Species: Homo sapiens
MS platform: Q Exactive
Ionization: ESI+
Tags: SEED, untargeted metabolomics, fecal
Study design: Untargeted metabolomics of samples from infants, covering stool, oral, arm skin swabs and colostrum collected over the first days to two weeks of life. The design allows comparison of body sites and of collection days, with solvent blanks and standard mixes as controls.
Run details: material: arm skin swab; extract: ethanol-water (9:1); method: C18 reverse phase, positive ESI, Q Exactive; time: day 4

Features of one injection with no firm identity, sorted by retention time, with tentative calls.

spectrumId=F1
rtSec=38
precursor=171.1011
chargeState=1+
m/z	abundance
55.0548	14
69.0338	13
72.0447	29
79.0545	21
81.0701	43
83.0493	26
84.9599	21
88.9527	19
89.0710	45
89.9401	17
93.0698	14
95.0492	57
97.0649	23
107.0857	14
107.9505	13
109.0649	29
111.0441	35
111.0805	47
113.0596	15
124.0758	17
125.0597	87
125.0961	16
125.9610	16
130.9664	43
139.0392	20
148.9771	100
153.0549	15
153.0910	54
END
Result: Ion C9H15O3+, likely [M+H]+ of C9H14O3; structure open.
Peak assignments: m/z 153.0910 C9H13O2+ (loss of H2O); m/z 125.0961 C8H13O+ (loss of CH2O2); m/z 125.0597 C7H9O2+ (loss of C2H6O); m/z 113.0596 C6H9O2+ (loss of C3H6O); m/z 111.0805 C7H11O+ (loss of C2H4O2); m/z 111.0441 C6H7O2+ (loss of C3H8O); m/z 109.0649 C7H9O+ (loss of C2H6O2); m/z 107.0857 C8H11+ (loss of CH2O2 + H2O); m/z 97.0649 C6H9O+ (loss of C3H6O2); m/z 95.0492 C6H7O+ (loss of C3H8O2); m/z 93.0698 C7H9+ (loss of C2H6O3); m/z 83.0493 C5H7O+ (loss of C4H8O2); m/z 81.0701 C6H9+ (loss of C3H6O3); m/z 79.0545 C6H7+ (loss of C3H8O3); m/z 69.0338 C4H5O+ (loss of C5H10O2); m/z 55.0548 C4H7+ (loss of C5H8O3)

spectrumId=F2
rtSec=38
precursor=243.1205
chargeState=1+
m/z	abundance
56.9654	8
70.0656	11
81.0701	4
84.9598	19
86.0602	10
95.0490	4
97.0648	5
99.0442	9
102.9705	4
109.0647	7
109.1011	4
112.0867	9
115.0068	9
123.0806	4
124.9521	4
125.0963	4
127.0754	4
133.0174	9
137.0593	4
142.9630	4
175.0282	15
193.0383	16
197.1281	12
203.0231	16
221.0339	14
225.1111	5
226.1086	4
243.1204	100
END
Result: Mass differences fit H2O to 225.1111. Small ions: 112.0867 C5H10N3+, 86.0602 C4H8NO+, 81.0701 C6H9+, 70.0656 C4H8N+.

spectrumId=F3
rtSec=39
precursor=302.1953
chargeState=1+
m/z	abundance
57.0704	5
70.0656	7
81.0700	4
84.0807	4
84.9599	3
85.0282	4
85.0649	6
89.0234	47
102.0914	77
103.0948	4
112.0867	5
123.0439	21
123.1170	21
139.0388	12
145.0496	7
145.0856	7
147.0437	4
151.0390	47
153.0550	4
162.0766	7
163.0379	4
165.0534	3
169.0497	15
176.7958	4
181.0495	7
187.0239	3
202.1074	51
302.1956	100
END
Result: Tentative composition C15H28NO5+.
Possible structures for C15H27NO5 [M+H]+ (probability): CC1(C)CC(O)CC(C)(C)N1CCOC(=O)CCC(=O)O (0.22); CC1(C)CC(O)CC(C)(C)N1CCOC(=O)CCOC=O (0.08); something else (0.70)
Peak assignments: m/z 302.1956 precursor; m/z 202.1074 C9H16NO4+ (loss of C6H12O); m/z 162.0766 C6H12NO4+ (loss of C9H16O); m/z 153.0550 C8H9O3+ (loss of C7H19NO2); m/z 151.0390 C8H7O3+ (loss of C7H21NO2); m/z 147.0437 C9H7O2+ (loss of C6H21NO3); m/z 145.0856 C7H13O3+ (loss of C8H15NO2); m/z 145.0496 C6H9O4+ (loss of C9H19NO); m/z 139.0388 C7H7O3+ (loss of C8H21NO2); m/z 123.1170 C9H15+ (loss of C6H13NO5); m/z 123.0439 C7H7O2+ (loss of C8H21NO3); m/z 102.0914 C5H12NO+; m/z 89.0234 C3H5O3+; m/z 85.0649 C5H9O+; m/z 85.0282 C4H5O2+; m/z 84.0807 C5H10N+; m/z 81.0700 C6H9+; m/z 70.0656 C4H8N+; m/z 57.0704 C4H9+

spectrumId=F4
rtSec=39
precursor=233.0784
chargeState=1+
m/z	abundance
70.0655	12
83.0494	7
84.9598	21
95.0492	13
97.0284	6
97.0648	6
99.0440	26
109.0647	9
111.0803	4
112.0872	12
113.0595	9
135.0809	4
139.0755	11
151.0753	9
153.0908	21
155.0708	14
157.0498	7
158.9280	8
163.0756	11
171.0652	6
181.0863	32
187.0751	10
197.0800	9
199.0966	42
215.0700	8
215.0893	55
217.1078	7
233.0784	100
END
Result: Small ions: 155.0708 C8H11O3+, 135.0809 C9H11O+, 83.0494 C5H7O+, 70.0655 C4H8N+.

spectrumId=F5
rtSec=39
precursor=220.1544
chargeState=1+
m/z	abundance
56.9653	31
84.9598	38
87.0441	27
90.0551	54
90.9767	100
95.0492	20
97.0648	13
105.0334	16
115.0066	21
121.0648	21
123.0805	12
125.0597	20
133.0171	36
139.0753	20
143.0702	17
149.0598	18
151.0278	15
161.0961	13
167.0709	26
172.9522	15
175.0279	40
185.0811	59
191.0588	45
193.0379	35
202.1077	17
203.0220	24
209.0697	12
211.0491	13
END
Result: Tentative composition C10H22NO4+. A better scan would help confirm this. Much of the strong signal is not assigned to this ion.

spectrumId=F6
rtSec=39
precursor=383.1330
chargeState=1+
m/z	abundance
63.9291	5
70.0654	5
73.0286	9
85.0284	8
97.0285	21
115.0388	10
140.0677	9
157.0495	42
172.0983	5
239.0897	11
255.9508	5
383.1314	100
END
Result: Small ions: 115.0388 C5H7O3+, 85.0284 C4H5O2+, 73.0286 C3H5O2+, 70.0654 C4H8N+.

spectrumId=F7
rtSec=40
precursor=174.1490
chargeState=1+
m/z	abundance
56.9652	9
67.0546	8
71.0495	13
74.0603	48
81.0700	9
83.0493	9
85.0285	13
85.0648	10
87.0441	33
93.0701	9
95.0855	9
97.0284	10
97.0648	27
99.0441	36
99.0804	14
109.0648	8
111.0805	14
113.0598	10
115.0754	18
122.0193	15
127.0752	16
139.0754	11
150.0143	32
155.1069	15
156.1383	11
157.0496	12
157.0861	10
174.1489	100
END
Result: [M+H]+ of C9H19NO2; best candidate, uncertain: CC1(C)CC(O)CC(C)(C)N1O.
Possible structures for C9H19NO2 [M+H]+ (probability): CC1(C)CC(O)CC(C)(C)N1O (0.55); 3,3,7,7-tetramethyloxazepan-5-ol, CC1(C)CC(O)CC(C)(C)ON1 (0.03); something else (0.42)
Peak assignments: m/z 174.1489 precursor; m/z 156.1383 C9H18NO+ (loss of H2O); m/z 115.0754 C6H11O2+ (loss of C3H9N); m/z 111.0805 C7H11O+ (loss of C2H9NO); m/z 99.0804 C6H11O+ (loss of C3H9NO); m/z 97.0648 C6H9O+ (loss of C3H11NO); m/z 95.0855 C7H11+ (loss of C2H9NO2); m/z 93.0701 C7H9+ (loss of C2H11NO2); m/z 87.0441 C4H7O2+ (loss of C5H13N); m/z 85.0648 C5H9O+ (loss of C4H11NO); m/z 85.0285 C4H5O2+ (loss of C5H15N); m/z 83.0493 C5H7O+ (loss of C4H13NO); m/z 81.0700 C6H9+ (loss of C3H11NO2); m/z 74.0603 C3H8NO+ (loss of C6H12O); m/z 71.0495 C4H7O+ (loss of C5H13NO); m/z 67.0546 C5H7+ (loss of C4H13NO2)

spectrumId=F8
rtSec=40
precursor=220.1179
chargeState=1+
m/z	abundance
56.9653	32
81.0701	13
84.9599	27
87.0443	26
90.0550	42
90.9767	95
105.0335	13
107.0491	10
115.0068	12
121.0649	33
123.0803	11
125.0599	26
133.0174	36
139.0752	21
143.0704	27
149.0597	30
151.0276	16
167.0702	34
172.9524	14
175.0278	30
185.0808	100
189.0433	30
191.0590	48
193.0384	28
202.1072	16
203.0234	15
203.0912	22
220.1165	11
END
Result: Tentative composition C9H18NO5+.
Peak assignments: m/z 220.1165 precursor; m/z 203.0912 C9H15O5+ (loss of NH3); m/z 202.1072 C9H16NO4+ (loss of H2O); m/z 185.0808 C9H13O4+ (loss of H2O + NH3); m/z 167.0702 C9H11O3+ (loss of 2 H2O + NH3); m/z 149.0597 C9H9O2+ (loss of H9NO3); m/z 143.0704 C7H11O3+ (loss of C2H7NO2); m/z 139.0752 C8H11O2+ (loss of CH7NO3); m/z 125.0599 C7H9O2+ (loss of C2H9NO3); m/z 123.0803 C8H11O+ (loss of CH7NO4); m/z 121.0649 C8H9O+ (loss of CH9NO4); m/z 107.0491 C7H7O+ (loss of C2H11NO4); m/z 105.0335 C7H5O+ (loss of C2H13NO4); m/z 87.0443 C4H7O2+ (loss of C5H11NO3); m/z 81.0701 C6H9+ (loss of C3H9NO5)

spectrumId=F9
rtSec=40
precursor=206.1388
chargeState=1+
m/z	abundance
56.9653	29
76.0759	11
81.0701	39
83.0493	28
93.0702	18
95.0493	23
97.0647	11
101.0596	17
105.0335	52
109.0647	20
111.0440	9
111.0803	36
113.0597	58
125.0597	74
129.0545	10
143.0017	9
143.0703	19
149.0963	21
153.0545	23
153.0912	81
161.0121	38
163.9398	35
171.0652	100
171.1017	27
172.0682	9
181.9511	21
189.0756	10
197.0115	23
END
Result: Tentative composition C9H20NO4+.
Peak assignments: m/z 171.1017 C9H15O3+ (loss of H2O + NH3); m/z 153.0912 C9H13O2+ (loss of 2 H2O + NH3); m/z 143.0703 C7H11O3+ (loss of C2H9NO); m/z 129.0545 C6H9O3+ (loss of C3H11NO); m/z 125.0597 C7H9O2+ (loss of C2H11NO2); m/z 113.0597 C6H9O2+ (loss of C3H11NO2); m/z 111.0803 C7H11O+ (loss of C2H9NO3); m/z 111.0440 C6H7O2+ (loss of C3H13NO2); m/z 109.0647 C7H9O+ (loss of C2H11NO3); m/z 105.0335 C7H5O+ (loss of C2H15NO3); m/z 101.0596 C5H9O2+ (loss of C4H11NO2); m/z 97.0647 C6H9O+ (loss of C3H11NO3); m/z 95.0493 C6H7O+ (loss of C3H13NO3); m/z 93.0702 C7H9+ (loss of C2H11NO4); m/z 83.0493 C5H7O+ (loss of C4H13NO3); m/z 81.0701 C6H9+ (loss of C3H11NO4)

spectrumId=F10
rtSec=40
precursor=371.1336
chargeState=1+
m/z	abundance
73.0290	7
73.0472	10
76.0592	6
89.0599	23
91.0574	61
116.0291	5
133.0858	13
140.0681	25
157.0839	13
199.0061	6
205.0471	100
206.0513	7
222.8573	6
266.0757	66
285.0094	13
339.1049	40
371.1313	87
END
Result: Tentative composition C17H23O9+. The call may need more than this one scan. Much of the strong signal is not assigned to this ion.

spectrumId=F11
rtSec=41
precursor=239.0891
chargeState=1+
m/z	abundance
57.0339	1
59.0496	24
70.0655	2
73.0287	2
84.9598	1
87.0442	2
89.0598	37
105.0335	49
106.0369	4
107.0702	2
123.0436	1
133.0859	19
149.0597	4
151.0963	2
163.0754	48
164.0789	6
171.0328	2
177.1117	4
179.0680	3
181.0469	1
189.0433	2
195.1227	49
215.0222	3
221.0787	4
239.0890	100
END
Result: Tentative composition C10H16NaO5+. A better scan would help confirm this.
Peak assignments: m/z 239.0890 precursor; m/z 221.0787 C10H14NaO4+ (loss of H2O); m/z 179.0680 C8H12NaO3+ (loss of C2H4O2); m/z 163.0754 C10H11O2+ (loss of H5NaO3); m/z 151.0963 C6H15O4+ (loss of C4HNaO); m/z 149.0597 C9H9O2+ (loss of CH7NaO3); m/z 133.0859 C6H13O3+ (loss of C4H3NaO2); m/z 107.0702 C4H11O3+ (loss of C6H5NaO2); m/z 105.0335 C7H5O+ (loss of C3H11NaO4); m/z 89.0598 C4H9O2+ (loss of C6H7NaO3); m/z 87.0442 C4H7O2+ (loss of C6H9NaO3); m/z 73.0287 C3H5O2+ (loss of C7H11NaO3); m/z 59.0496 C3H7O+ (loss of C7H9NaO4)

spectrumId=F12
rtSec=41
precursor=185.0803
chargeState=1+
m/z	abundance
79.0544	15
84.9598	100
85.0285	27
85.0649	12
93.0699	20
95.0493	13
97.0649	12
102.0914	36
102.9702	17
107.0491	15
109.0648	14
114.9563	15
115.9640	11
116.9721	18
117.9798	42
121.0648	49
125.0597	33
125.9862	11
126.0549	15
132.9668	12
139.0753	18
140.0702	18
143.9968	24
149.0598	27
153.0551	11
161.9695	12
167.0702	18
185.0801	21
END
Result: Ion C9H13O4+, likely [M+H]+ of C9H12O4; structure open.

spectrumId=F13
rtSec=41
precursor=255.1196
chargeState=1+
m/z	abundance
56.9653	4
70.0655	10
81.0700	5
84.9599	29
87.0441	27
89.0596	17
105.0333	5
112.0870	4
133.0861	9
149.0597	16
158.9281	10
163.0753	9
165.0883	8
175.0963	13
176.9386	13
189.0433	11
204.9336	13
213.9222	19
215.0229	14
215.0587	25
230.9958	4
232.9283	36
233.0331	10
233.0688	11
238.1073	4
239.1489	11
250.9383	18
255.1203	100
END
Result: Small ions: 89.0596 C4H9O2+, 87.0441 C4H7O2+, 81.0700 C6H9+.

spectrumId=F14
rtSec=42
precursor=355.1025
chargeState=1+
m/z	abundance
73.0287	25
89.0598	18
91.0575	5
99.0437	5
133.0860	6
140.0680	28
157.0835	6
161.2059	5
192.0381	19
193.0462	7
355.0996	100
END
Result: Tentative composition C14H20NaO9+.
Peak assignments: m/z 355.0996 precursor; m/z 193.0462 C8H10NaO4+ (loss of C6H10O5); m/z 157.0835 C6H14NaO3+ (loss of C8H6O6); m/z 133.0860 C6H13O3+; m/z 99.0437 C5H7O2+; m/z 89.0598 C4H9O2+; m/z 73.0287 C3H5O2+

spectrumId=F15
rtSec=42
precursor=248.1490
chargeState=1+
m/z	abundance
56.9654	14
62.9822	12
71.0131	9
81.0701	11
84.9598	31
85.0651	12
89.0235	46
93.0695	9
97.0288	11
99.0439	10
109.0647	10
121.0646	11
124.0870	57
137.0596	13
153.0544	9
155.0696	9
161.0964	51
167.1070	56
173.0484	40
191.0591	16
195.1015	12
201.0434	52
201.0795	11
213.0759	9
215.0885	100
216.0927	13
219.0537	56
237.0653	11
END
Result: Tentative composition C11H22NO5+. A better scan would help confirm this. Much of the strong signal is not assigned to this ion.
